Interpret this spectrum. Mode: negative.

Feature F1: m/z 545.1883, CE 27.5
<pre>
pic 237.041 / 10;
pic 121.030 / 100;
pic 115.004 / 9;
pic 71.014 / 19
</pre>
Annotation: Candidate ion formulas, none certain: C24H33O14-, score 0.78; C25H29N4O10-, score 0.10; C25H37O9S2-, score 0.09. Assuming C24H33O14-: assigned ions: 237.041 C11H9O6-, 121.030 C7H5O2-, 115.004 C4H3O4-, 71.014 C3H3O2-. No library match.

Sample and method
Study organism: Prunus persica
Mass spectrometer: Q Exactive
Study: Reference metabolome of Prunus persica, several tissues, redundant spectra removed
